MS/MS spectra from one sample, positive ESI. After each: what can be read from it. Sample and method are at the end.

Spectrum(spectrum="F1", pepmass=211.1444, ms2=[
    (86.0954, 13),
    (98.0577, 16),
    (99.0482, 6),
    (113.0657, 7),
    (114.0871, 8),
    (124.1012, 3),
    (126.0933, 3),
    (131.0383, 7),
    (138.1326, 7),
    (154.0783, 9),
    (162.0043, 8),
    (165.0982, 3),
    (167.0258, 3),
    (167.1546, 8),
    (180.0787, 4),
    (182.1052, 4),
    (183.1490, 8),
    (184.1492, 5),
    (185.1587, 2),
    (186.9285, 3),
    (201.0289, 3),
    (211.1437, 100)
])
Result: Composition C11H19N2O2+; not identified further. Retention time: 4.1 min.

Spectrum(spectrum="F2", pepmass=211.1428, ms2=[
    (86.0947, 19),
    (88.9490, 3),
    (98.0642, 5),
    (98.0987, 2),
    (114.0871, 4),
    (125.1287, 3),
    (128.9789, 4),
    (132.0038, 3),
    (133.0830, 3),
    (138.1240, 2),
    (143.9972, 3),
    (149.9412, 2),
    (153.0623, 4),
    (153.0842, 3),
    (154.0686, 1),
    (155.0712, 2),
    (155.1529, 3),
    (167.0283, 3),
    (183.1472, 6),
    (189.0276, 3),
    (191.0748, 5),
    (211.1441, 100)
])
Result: [M+H]+ of C11H18N2O2; a weak lead is Cyclo(proline-leucine), CC(C)CC1NC(=O)C2CCCN2C1=O or something close to it. Retention time: 4.1 min.

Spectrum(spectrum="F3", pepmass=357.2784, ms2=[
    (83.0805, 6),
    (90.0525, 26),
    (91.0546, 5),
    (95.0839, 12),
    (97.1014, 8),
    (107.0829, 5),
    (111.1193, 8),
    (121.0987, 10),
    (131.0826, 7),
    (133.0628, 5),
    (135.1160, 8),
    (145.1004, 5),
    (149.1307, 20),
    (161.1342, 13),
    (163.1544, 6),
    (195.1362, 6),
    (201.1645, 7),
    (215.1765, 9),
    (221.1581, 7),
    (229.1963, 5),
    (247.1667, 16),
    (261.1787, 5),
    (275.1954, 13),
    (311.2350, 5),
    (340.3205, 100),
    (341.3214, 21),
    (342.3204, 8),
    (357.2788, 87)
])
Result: Composition C24H37O2+; not identified further. This scan alone may not settle the call. Some main peaks are unassigned, so the spectrum may be mixed. Retention time: 4.1 min.

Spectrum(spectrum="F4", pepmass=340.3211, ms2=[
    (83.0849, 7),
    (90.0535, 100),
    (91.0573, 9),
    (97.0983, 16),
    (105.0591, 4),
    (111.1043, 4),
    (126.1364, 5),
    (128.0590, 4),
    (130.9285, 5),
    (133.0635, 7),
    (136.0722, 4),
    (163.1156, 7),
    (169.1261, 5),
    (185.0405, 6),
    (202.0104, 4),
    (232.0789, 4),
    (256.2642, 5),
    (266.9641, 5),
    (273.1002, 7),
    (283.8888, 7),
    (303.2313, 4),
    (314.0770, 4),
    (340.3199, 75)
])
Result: C21H42NO2+; most likely C21H41NO2 as [M+H]+. No structure assigned. Retention time: 4.1 min.
Annotated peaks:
  83.0849: C6H11+
  90.0535: C3H8NO2+
  256.2642: C16H34NO+ loss of C5H8O
  340.3199: C21H42NO2+ (precursor)

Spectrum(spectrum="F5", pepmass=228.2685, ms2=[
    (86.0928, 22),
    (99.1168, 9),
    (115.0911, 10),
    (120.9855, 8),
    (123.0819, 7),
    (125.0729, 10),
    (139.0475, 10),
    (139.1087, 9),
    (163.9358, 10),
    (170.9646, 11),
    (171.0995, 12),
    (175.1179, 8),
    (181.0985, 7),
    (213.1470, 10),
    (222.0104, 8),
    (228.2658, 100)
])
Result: Tentative composition C15H34N+. Retention time: 4.2 min.

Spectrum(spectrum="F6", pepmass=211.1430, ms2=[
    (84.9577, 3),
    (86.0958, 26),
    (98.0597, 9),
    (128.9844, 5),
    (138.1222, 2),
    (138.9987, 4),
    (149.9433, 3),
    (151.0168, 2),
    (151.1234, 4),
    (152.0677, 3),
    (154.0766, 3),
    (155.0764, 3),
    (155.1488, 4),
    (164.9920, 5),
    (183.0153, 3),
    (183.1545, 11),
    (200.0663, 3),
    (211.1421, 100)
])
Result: Composition C11H19N2O2+; not identified further. This scan alone may not settle the call. Retention time: 4.3 min.

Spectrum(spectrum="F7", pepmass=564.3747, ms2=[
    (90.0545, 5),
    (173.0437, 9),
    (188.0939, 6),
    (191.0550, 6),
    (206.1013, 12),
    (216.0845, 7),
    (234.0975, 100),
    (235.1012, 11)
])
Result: By mass alone: 90.0545 C3H8NO2+. Retention time: 4.3 min.

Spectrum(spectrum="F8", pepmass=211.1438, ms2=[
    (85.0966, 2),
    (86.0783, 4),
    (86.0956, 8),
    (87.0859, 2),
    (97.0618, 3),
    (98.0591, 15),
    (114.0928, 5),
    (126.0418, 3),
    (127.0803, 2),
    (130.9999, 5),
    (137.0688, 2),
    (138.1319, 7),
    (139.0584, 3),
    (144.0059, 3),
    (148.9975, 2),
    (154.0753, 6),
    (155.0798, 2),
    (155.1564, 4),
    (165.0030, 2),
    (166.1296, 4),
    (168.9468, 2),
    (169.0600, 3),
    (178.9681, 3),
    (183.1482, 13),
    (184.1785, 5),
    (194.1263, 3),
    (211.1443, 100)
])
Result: [M+H]+ of C11H18N2O2; a weak lead is Cyclo(proline-leucine), CC(C)CC1NC(=O)C2CCCN2C1=O or something close to it. Retention time: 4.3 min.

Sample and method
Organism listed for the study: Homo sapiens
Mass spectrometer: maXis
Setting: anaerobic
Medium: reinforced clostridial medium
Extract: SPE, 100% methanol elution
Material: culture supernatant
Strain: Bifidobacterium sp. MSTE12
Method: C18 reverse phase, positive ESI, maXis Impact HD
Project: HMP cultures full set
